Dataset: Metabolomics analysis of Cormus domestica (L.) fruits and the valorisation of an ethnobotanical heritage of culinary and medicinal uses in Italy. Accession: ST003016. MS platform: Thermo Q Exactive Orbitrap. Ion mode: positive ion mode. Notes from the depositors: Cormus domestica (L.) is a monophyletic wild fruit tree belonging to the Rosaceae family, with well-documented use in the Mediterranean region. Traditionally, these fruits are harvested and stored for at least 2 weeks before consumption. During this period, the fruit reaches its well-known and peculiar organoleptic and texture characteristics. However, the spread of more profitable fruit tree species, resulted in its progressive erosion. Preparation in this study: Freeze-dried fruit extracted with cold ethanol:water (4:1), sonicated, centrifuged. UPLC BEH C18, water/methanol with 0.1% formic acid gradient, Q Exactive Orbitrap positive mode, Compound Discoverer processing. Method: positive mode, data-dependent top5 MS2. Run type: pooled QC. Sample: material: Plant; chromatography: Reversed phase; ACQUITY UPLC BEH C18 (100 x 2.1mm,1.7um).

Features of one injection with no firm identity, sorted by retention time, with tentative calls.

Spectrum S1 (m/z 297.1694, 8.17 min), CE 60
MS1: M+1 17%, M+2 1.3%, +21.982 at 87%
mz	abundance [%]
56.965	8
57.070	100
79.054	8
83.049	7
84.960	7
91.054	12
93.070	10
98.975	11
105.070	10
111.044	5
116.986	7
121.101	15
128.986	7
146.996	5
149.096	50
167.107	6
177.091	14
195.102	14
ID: Fragments: 149.096 C10H13O+, 57.070 C4H9+. Likely formula C16H24O5 ([M+H]+, ion C16H25O5+). (p = 0.73)

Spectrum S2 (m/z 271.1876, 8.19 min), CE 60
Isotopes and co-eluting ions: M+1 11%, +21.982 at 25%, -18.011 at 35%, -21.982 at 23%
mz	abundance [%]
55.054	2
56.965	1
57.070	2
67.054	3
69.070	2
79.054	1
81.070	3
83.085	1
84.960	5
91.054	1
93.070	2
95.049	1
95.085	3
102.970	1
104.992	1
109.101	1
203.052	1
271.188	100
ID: Likely formula C13H28O4 ([M+Na]+, ion C13H28NaO4+). Likely class: Organooxygen compounds. This ion alone may not settle the call. (p = 0.93)

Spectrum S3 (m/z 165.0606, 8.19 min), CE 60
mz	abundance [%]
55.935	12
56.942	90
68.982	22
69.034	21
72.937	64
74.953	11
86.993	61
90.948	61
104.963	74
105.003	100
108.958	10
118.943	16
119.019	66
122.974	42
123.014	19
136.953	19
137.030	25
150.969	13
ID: Probably not a sample metabolite as such: magnesium adduct ion, MgC4H13O5+. This scan alone may not settle the call. (p = 0.81) The spectrum may be mixed.

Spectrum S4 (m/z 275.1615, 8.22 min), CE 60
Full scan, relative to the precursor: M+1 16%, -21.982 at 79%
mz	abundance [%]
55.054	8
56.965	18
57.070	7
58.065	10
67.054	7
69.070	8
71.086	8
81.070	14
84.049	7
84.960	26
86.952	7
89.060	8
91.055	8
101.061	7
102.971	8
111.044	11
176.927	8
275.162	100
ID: The ion is C15H24NaO3+. This ion alone may not settle the call.

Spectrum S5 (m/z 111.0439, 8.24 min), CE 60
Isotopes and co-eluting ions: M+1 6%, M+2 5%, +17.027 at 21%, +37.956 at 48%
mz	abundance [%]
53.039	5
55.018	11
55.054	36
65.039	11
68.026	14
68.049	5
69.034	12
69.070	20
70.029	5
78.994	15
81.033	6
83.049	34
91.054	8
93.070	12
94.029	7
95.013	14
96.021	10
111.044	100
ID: Precursor loses CO to 83.049, CH2O to 81.033, C2H2O to 69.034, CH2O2 to 65.039. Fragments: 95.013 C5H3O2+, 83.049 C5H7O+, 55.054 C4H7+. Likely formula C6H6O2 ([M+H]+, ion C6H7O2+). (p = 0.83).
Candidates for C6H6O2 [M+H]+, with the chance of each: 0.06 2-Acetylfuran, CC(=O)c1ccco1; 0.06 Hydroquinone, Oc1ccc(O)cc1; 0.06 Resorcinol, Oc1cccc(O)c1; 0.04 Catechol, Oc1ccccc1O; 0.78 other

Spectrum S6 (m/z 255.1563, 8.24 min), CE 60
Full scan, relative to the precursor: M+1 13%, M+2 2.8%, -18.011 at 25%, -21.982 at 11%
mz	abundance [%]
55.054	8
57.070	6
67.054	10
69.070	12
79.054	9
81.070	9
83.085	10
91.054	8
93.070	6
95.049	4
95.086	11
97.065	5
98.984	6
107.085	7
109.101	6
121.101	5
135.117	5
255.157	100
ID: Assigned ions: 95.086 C7H11+, 83.085 C6H11+, 81.070 C6H9+, 79.054 C6H7+, 69.070 C5H9+, 67.054 C5H7+. Likely formula C12H24O4 ([M+Na]+, ion C12H24NaO4+). (p = 0.73)

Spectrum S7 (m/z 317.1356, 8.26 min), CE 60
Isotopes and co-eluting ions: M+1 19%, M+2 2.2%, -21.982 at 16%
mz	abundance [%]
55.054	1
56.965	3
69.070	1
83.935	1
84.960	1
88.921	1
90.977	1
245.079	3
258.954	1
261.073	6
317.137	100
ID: Precursor loses C4H8 to 261.073. Fragment formulas: 261.073 C12H14NaO5+, 245.079 C12H14NaO4+, 69.070 C5H9+, 55.054 C4H7+. Likely formula C16H22O5 ([M+Na]+, ion C16H22NaO5+). (p = 0.79)

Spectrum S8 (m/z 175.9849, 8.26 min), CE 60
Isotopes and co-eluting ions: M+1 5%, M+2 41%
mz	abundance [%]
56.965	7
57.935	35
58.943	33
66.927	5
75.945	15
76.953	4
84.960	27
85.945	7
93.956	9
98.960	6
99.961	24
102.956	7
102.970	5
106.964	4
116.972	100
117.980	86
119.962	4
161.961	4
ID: Likely inorganic or metal-containing ion. (p = 0.80)

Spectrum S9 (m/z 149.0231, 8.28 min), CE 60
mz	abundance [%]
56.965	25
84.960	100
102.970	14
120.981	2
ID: Probably not a sample metabolite as such: calcium adduct ion, CaC2H9N2O3+. (p = 0.76) The spectrum may be mixed.

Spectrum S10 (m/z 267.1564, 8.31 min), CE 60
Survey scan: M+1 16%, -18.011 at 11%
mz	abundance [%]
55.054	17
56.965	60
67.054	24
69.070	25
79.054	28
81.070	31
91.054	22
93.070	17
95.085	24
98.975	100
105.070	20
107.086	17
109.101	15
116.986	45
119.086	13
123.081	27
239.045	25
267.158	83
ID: Assigned ions: 123.081 C8H11O+, 95.085 C7H11+, 81.070 C6H9+, 79.054 C6H7+, 69.070 C5H9+, 67.054 C5H7+. Ion formula probably C13H24NaO4+. (p = 0.76).
Candidates for C13H24O4 [M+Na]+, with the chance of each: 0.11 Brassylic acid, O=C(O)CCCCCCCCCCCC(=O)O; 0.89 other

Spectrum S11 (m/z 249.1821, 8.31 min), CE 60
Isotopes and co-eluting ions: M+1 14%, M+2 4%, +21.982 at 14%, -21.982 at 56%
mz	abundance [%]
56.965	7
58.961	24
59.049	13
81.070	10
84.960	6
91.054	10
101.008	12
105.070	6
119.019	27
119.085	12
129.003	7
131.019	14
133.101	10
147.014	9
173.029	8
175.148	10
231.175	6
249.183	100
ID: The ion is C14H26NaO2+. This ion alone may not settle the call.

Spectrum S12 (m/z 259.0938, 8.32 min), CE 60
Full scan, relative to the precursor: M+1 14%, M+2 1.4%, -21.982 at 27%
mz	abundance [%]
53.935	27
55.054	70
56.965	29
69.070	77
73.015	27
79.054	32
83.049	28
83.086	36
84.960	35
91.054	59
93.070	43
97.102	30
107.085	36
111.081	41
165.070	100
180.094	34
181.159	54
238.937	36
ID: Fragments with one fitting formula: 91.054 C7H7+, 69.070 C5H9+, 55.054 C4H7+. Often a marker: 91.054 (benzyl or tropylium); isomers are possible.

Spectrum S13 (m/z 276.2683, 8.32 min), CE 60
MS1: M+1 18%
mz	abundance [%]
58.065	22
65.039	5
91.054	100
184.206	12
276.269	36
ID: Fragment formulas: 184.206 C12H26N+, 91.054 C7H7+, 65.039 C5H5+, 58.065 C3H8N+. [M]+ of C19H34N; probably Benzyl-dimethyl-decylammonium, CCCCCCCCCC[N+](C)(C)Cc1ccccc1 or a near isomer. Likely class: Benzene and substituted derivatives. (p = 0.76).
Candidates for C19H34N [M]+, with the chance of each: 0.76 Benzyl-dimethyl-decylammonium, CCCCCCCCCC[N+](C)(C)Cc1ccccc1; 0.24 other

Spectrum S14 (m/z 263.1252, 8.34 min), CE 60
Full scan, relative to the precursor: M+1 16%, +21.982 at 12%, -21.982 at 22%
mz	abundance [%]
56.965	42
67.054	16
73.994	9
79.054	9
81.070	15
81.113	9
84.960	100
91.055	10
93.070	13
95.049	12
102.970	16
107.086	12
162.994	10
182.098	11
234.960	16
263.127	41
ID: Fragments with one fitting formula: 93.070 C7H9+, 81.070 C6H9+, 67.054 C5H7+.

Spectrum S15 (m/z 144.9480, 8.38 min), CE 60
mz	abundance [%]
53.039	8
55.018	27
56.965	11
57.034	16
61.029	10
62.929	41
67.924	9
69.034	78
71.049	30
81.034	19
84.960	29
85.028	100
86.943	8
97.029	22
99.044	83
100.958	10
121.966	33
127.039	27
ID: Likely inorganic or metal-containing ion. This scan alone may not settle the call. (p = 0.78) The spectrum may be mixed.

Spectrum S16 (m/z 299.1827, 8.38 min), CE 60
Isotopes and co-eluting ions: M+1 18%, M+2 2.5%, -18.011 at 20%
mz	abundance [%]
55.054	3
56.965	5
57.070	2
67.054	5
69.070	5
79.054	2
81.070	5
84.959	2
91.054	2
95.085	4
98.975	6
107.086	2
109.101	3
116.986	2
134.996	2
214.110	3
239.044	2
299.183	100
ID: Fragments with one fitting formula: 81.070 C6H9+, 69.070 C5H9+, 67.054 C5H7+.

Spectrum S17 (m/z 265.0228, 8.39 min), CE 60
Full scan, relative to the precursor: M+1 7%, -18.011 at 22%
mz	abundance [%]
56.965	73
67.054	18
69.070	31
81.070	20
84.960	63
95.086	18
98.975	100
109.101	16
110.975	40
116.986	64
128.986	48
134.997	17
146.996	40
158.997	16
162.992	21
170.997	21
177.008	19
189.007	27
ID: Probably not a sample metabolite as such: calcium adduct ion, CaC7H13O8+. (p = 0.84)

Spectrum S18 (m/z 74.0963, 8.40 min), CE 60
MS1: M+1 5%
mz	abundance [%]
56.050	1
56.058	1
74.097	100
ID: The ion is C4H12N+. May be an in-source fragment.

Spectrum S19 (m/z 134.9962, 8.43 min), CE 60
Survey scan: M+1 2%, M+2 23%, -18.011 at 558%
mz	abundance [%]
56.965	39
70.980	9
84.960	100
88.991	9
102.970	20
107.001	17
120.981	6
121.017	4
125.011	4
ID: Probably not a sample metabolite as such: calcium adduct ion, CaC2H7O4+. (p = 0.78)

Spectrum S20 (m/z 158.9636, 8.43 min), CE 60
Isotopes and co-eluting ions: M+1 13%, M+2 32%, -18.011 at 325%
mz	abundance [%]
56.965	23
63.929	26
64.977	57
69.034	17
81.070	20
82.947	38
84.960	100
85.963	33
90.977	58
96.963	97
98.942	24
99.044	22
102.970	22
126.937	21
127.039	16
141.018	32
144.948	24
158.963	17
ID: Precursor loses CH4O to 126.937, C2H4O2 to 98.942.

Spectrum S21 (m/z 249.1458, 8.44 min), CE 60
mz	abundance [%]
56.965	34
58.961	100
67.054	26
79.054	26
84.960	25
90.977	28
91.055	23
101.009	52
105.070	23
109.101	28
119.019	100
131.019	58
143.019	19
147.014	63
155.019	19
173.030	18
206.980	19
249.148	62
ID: The ion is C13H22NaO3+. This ion alone may not settle the call. The spectrum may be mixed.

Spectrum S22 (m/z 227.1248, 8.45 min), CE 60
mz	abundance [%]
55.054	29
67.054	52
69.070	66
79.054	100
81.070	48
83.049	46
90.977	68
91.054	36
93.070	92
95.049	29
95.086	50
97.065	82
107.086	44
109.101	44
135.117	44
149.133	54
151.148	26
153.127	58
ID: Ion formula probably C10H20NaO4+. This spectrum alone may not be enough to confirm it. (p = 0.74) The spectrum may be mixed.

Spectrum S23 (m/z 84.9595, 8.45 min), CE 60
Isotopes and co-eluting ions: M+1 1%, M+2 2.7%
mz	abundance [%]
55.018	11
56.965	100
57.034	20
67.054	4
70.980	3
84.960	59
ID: Likely inorganic or metal-containing ion. (p = 0.80)

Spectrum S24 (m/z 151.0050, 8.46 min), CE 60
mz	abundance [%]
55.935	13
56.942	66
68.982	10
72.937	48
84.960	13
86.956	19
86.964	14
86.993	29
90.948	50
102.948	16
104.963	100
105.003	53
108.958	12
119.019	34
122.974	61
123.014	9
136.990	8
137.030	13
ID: Likely inorganic or metal-containing ion. (p = 0.80) The spectrum may be mixed.

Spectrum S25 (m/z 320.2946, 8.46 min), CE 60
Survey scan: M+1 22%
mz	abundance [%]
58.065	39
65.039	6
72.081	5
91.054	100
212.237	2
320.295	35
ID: Fragment formulas: 91.054 C7H7+, 72.081 C4H10N+, 65.039 C5H5+, 58.065 C3H8N+. Likely formula C21H38NO ([M]+, ion C21H38NO+). Likely class: Benzene and substituted derivatives. (p = 0.96).
Candidates for C21H38NO [M]+, with the chance of each: 0.30 benzyl-(2-hydroxydodecyl)-dimethylazanium, CCCCCCCCCCC(O)C[N+](C)(C)Cc1ccccc1; 0.11 benzyl-(11-hydroxydodecyl)-dimethylazanium, CC(O)CCCCCCCCCC[N+](C)(C)Cc1ccccc1; 0.04 benzyl-(12-hydroxydodecyl)-dimethylazanium, C[N+](C)(CCCCCCCCCCCCO)Cc1ccccc1; 0.04 benzyl-(7-hydroxydodecyl)-dimethylazanium, CCCCCC(O)CCCCCC[N+](C)(C)Cc1ccccc1; 0.51 other
